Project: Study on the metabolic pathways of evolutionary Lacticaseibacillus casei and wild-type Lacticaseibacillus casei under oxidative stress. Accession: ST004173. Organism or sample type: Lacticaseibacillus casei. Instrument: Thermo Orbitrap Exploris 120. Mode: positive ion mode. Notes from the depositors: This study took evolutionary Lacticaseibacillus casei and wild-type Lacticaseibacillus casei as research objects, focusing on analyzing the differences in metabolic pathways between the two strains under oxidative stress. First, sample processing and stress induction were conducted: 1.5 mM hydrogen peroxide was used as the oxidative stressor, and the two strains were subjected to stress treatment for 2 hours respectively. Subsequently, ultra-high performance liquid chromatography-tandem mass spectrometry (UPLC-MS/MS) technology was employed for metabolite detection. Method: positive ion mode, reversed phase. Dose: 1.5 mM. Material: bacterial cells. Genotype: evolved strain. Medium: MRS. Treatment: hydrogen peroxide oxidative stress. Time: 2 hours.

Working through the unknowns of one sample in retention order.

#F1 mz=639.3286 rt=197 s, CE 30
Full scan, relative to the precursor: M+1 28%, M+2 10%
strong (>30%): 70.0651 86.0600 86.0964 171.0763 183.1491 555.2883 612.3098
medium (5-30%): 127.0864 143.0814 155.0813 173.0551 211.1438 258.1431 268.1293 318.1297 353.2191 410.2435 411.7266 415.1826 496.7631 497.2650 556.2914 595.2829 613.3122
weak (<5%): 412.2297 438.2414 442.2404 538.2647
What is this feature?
By mass alone: 173.0551 C6H9N2O4+, 171.0763 C7H11N2O3+, 155.0813 C7H11N2O2+, 143.0814 C6H11N2O2+, 127.0864 C6H11N2O+, 86.0964 C5H12N+, 86.0600 C4H8NO+, 70.0651 C4H8N+. Commonly read as 86.0964 (leucine or isoleucine immonium), 70.0651 (proline immonium), though other structures fit. No formula scored well. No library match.

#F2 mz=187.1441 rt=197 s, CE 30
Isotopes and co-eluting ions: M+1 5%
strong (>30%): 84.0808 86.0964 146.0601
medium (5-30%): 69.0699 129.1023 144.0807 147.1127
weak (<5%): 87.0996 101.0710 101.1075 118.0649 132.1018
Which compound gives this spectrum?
C9H19N2O2+; most likely C9H18N2O2 as [M+H]+. No structure assigned.
Assigned peaks: m/z 69.0699 C5H9+; m/z 84.0808 C5H10N+; m/z 86.0964 C5H12N+; m/z 101.1075 C5H13N2+; m/z 129.1023 C6H13N2O+; m/z 147.1127 C6H15N2O2+

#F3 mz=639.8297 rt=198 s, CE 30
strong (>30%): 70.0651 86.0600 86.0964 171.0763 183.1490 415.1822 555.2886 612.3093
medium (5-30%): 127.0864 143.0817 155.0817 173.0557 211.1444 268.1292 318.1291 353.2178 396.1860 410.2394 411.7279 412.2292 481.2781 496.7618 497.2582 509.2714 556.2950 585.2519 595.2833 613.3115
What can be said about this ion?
By mass alone: 173.0557 C6H9N2O4+, 171.0763 C7H11N2O3+, 155.0817 C7H11N2O2+, 143.0817 C6H11N2O2+, 127.0864 C6H11N2O+, 86.0964 C5H12N+, 86.0600 C4H8NO+, 70.0651 C4H8N+. Commonly read as 86.0964 (leucine or isoleucine immonium), 70.0651 (proline immonium), though other structures fit. No formula scored well. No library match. The spectrum may be mixed.

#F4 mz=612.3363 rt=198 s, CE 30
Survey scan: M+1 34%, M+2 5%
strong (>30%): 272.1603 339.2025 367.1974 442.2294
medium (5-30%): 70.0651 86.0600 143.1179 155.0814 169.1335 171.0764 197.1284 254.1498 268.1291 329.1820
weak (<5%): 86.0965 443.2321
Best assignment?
Tentative composition C27H46N7O9+.
Assigned peaks: m/z 70.0651 C4H8N+; m/z 86.0600 C4H8NO+; m/z 143.1179 C7H15N2O+; m/z 155.0814 C7H11N2O2+; m/z 169.1335 C9H17N2O+; m/z 171.0764 C7H11N2O3+; m/z 197.1284 C10H17N2O2+; m/z 254.1498 C12H20N3O3+; m/z 268.1291 C12H18N3O4+; m/z 272.1603 C12H22N3O4+; m/z 329.1820 C14H25N4O5+; m/z 339.2025 C16H27N4O4+; m/z 367.1974 C17H27N4O5+; m/z 442.2294 C19H32N5O7+

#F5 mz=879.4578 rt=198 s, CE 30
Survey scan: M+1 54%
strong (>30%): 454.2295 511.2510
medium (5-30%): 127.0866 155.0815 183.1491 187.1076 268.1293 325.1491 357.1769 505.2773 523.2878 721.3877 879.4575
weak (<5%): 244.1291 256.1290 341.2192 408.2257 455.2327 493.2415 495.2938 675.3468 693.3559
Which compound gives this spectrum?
By mass alone: 155.0815 C7H11N2O2+, 127.0866 C6H11N2O+. No formula scored well. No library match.

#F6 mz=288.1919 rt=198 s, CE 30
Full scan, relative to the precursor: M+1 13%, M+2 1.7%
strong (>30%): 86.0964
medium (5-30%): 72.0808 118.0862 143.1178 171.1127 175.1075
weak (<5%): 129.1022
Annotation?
Tentatively Ile-Gly-Val, CCC(C)C(N)C(=O)NCC(=O)NC(C(=O)O)C(C)C or a related isomer (C13H25N3O4, [M+H]+). Likely class: Polypeptides.
Possible structures for C13H25N3O4 [M+H]+ (probability): Ile-Gly-Val, CCC(C)C(N)C(=O)NCC(=O)NC(C(=O)O)C(C)C 57%; Leu-Gly-Val, CC(C)CC(N)C(=O)NCC(=O)NC(C(=O)O)C(C)C 6%; none of these 37%
Assigned peaks: m/z 72.0808 C4H10N+; m/z 86.0964 C5H12N+; m/z 118.0862 C5H12NO2+; m/z 129.1022 C6H13N2O+; m/z 143.1178 C7H15N2O+; m/z 171.1127 C8H15N2O2+; m/z 175.1075 C7H15N2O3+

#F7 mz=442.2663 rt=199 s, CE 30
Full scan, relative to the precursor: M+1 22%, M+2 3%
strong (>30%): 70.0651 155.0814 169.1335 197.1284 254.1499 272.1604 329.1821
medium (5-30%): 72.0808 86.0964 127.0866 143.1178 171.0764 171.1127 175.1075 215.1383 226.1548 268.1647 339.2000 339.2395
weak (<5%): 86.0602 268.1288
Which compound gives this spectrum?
Tentatively CCC(C)C(N)C(=O)N1CCCC1C(=O)NCC(=O)NC(C(=O)NCC(=O)O)C(C)C or a related isomer (C20H35N5O6, [M+H]+). Likely class: Polypeptides.
Assigned peaks: m/z 70.0651 C4H8N+; m/z 72.0808 C4H10N+; m/z 86.0602 C4H8NO+; m/z 86.0964 C5H12N+; m/z 127.0866 C6H11N2O+; m/z 143.1178 C7H15N2O+; m/z 155.0814 C7H11N2O2+; m/z 169.1335 C9H17N2O+; m/z 171.0764 C7H11N2O3+; m/z 171.1127 C8H15N2O2+; m/z 175.1075 C7H15N2O3+; m/z 197.1284 C10H17N2O2+; m/z 215.1383 C10H19N2O3+; m/z 226.1548 C11H20N3O2+; m/z 254.1499 C12H20N3O3+; m/z 268.1647 C13H22N3O3+; m/z 272.1604 C12H22N3O4+; m/z 329.1821 C14H25N4O5+; m/z 339.2395 C17H31N4O3+

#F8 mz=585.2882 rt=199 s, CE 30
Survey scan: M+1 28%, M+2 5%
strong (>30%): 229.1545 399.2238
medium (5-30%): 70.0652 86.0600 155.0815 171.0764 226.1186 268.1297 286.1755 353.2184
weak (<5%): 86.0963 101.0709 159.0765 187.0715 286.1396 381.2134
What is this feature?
C25H41N6O10+; most likely C25H40N6O10 as [M+H]+. No structure assigned.
Assigned peaks: m/z 70.0652 C4H8N+; m/z 86.0600 C4H8NO+; m/z 155.0815 C7H11N2O2+; m/z 171.0764 C7H11N2O3+; m/z 226.1186 C10H16N3O3+; m/z 229.1545 C11H21N2O3+; m/z 268.1297 C12H18N3O4+; m/z 286.1755 C13H24N3O4+; m/z 353.2184 C17H29N4O4+; m/z 399.2238 C18H31N4O6+

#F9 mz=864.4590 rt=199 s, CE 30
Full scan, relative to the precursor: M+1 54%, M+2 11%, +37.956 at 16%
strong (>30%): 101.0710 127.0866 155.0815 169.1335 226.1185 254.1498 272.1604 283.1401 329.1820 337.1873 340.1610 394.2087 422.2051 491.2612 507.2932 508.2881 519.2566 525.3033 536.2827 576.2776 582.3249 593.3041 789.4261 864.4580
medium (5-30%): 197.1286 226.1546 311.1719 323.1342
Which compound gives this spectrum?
Mass differences fit C2H5NO2 to 789.4261. By mass alone: 169.1335 C9H17N2O+, 155.0815 C7H11N2O2+, 127.0866 C6H11N2O+, 101.0710 C4H9N2O+. No formula scored well. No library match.

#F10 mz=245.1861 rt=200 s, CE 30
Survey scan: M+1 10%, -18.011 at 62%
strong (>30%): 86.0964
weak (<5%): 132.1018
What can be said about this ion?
Tentatively H-Leu-Ile-OH, CCC(C)C(NC(=O)C(N)CC(C)C)C(=O)O or a related isomer (C12H24N2O3, [M+H]+). Likely class: Carboxylic acids and derivatives.
Possible structures for C12H24N2O3 [M+H]+ (probability): Isoleucylisoleucine, CCC(C)C(N)C(=O)NC(C(=O)O)C(C)CC 6%; Leucylleucine, CC(C)CC(N)C(=O)NC(CC(C)C)C(=O)O 5%; H-Leu-Ile-OH, CCC(C)C(NC(=O)C(N)CC(C)C)C(=O)O 5%; H-Ile-Leu-OH, CCC(C)C(N)C(=O)NC(CC(C)C)C(=O)O 4%; none of these 80%
Assigned peaks: m/z 86.0964 C5H12N+

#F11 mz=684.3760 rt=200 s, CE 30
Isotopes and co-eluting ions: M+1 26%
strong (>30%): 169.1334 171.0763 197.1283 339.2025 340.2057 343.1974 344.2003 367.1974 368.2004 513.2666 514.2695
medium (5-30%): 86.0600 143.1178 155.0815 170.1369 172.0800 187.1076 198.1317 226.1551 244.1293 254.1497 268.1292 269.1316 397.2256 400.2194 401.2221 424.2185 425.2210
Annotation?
By mass alone: 171.0763 C7H11N2O3+, 169.1334 C9H17N2O+, 155.0815 C7H11N2O2+, 143.1178 C7H15N2O+, 86.0600 C4H8NO+. No formula scored well. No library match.

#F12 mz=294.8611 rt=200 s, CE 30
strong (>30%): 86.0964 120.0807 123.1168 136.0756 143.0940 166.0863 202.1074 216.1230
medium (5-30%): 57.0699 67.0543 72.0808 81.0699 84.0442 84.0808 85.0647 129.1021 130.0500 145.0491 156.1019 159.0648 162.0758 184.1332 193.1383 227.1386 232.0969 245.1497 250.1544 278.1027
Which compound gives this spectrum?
Likely multiply charged ion. This ion alone may not settle the call. The spectrum may be mixed.

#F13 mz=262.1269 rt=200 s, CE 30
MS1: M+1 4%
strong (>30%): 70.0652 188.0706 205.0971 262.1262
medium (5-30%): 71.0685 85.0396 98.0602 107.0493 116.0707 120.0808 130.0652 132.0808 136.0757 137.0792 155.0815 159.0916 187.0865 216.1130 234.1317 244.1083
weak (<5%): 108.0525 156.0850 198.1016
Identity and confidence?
Tentative composition C14H17N2O3+. What was isolated is the M+1 isotope of that ion.

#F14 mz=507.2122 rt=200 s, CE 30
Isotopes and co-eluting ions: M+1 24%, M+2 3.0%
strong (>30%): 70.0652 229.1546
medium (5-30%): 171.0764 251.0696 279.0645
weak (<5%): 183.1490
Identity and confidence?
C20H35N4O9S+; most likely C20H34N4O9S as [M+H]+. No structure assigned. Likely class: Polypeptides.
Assigned peaks: m/z 70.0652 C4H8N+; m/z 171.0764 C7H11N2O3+; m/z 229.1546 C11H21N2O3+; m/z 279.0645 C9H15N2O6S+

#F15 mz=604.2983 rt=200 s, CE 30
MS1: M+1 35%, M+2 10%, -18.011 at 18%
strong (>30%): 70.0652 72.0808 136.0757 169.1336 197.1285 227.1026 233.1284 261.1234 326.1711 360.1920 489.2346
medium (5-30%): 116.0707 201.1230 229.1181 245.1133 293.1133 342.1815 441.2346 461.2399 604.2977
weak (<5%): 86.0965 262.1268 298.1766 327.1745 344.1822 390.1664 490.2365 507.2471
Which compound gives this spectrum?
Likely beta-casochemotide-1, CC(C)C(NC(=O)C1CCCN1C(=O)C(N)Cc1ccc(O)cc1)C(=O)NC(CCC(=O)O)C(=O)N1CCCC1C(=O)O or a close isomer (C29H41N5O9, [M+H]+). Likely class: Polypeptides.
Possible structures for C29H41N5O9 [M+H]+ (probability): beta-casochemotide-1, CC(C)C(NC(=O)C1CCCN1C(=O)C(N)Cc1ccc(O)cc1)C(=O)NC(CCC(=O)O)C(=O)N1CCCC1C(=O)O 72%; none of these 28%
Assigned peaks: m/z 70.0652 C4H8N+; m/z 72.0808 C4H10N+; m/z 116.0707 C5H10NO2+; m/z 136.0757 C8H10NO+; m/z 169.1336 C9H17N2O+; m/z 197.1285 C10H17N2O2+; m/z 201.1230 C9H17N2O3+; m/z 227.1026 C10H15N2O4+; m/z 229.1181 C10H17N2O4+; m/z 233.1284 C13H17N2O2+; m/z 245.1133 C10H17N2O5+; m/z 261.1234 C14H17N2O3+; m/z 293.1133 C14H17N2O5+; m/z 298.1766 C14H24N3O4+; m/z 326.1711 C15H24N3O5+; m/z 342.1815 C19H24N3O3+; m/z 360.1920 C19H26N3O4+; m/z 441.2346 C20H33N4O7+; m/z 461.2399 C23H33N4O6+; m/z 489.2346 C24H33N4O7+; m/z 604.2977 precursor

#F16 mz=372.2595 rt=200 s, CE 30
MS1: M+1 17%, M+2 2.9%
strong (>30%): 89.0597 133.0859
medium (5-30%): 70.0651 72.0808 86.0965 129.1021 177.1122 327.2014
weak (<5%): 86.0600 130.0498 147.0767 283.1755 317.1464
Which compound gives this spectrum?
C16H38NO8+; most likely C16H34O8 as [M+NH4]+. No structure assigned. Likely class: Organooxygen compounds.
Possible structures for C16H34O8 [M+NH4]+ (probability): CCOCCOCCOCCOCCOCCOCCOCCO 30%; CCC(O)COCCOCCOCCOCCOCCOCCO 5%; none of these 65%
Assigned peaks: m/z 89.0597 C4H9O2+; m/z 133.0859 C6H13O3+; m/z 177.1122 C8H17O4+; m/z 327.2014 C14H31O8+

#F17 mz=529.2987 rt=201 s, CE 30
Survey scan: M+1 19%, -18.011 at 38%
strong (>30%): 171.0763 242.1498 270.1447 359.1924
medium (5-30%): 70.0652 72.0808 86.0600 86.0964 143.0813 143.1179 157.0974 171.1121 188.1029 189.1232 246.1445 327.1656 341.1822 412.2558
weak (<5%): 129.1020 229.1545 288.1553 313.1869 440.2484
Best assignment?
C23H41N6O8+; most likely C23H40N6O8 as [M+H]+. No structure assigned. Likely class: Carboxylic acids and derivatives.
Assigned peaks: m/z 70.0652 C4H8N+; m/z 72.0808 C4H10N+; m/z 86.0600 C4H8NO+; m/z 86.0964 C5H12N+; m/z 129.1020 C6H13N2O+; m/z 143.0813 C6H11N2O2+; m/z 143.1179 C7H15N2O+; m/z 157.0974 C7H13N2O2+; m/z 171.0763 C7H11N2O3+; m/z 171.1121 C8H15N2O2+; m/z 188.1029 C7H14N3O3+; m/z 189.1232 C8H17N2O3+; m/z 229.1545 C11H21N2O3+; m/z 242.1498 C11H20N3O3+; m/z 246.1445 C10H20N3O4+; m/z 270.1447 C12H20N3O4+; m/z 327.1656 C14H23N4O5+; m/z 341.1822 C15H25N4O5+; m/z 359.1924 C15H27N4O6+; m/z 412.2558 C19H34N5O5+

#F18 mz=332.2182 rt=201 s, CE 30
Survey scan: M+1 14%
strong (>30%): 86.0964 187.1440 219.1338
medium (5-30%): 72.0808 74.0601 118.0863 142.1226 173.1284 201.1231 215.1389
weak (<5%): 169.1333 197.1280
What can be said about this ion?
Tentatively Ile-Thr-Val, CCC(C)C(N)C(=O)NC(C(=O)NC(C(=O)O)C(C)C)C(C)O or a related isomer (C15H29N3O5, [M+H]+). Likely class: Polypeptides.
Possible structures for C15H29N3O5 [M+H]+ (probability): Ile-Thr-Val, CCC(C)C(N)C(=O)NC(C(=O)NC(C(=O)O)C(C)C)C(C)O 41%; Leu-Thr-Val, CC(C)CC(N)C(=O)NC(C(=O)NC(C(=O)O)C(C)C)C(C)O 7%; none of these 52%
Assigned peaks: m/z 72.0808 C4H10N+; m/z 74.0601 C3H8NO+; m/z 86.0964 C5H12N+; m/z 118.0863 C5H12NO2+; m/z 142.1226 C8H16NO+; m/z 173.1284 C8H17N2O2+; m/z 187.1440 C9H19N2O2+; m/z 197.1280 C10H17N2O2+; m/z 201.1231 C9H17N2O3+; m/z 215.1389 C10H19N2O3+; m/z 219.1338 C9H19N2O4+

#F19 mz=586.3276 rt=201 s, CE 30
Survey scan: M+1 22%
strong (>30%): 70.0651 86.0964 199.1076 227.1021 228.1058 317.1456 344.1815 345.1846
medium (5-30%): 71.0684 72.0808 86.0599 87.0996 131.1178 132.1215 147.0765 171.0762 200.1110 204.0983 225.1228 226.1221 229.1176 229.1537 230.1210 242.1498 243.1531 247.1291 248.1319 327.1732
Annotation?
C26H45N6O9+; most likely C26H44N6O9 as [M+H]+. No structure assigned. Likely class: Carboxylic acids and derivatives. What was isolated is the M+1 isotope of that ion.
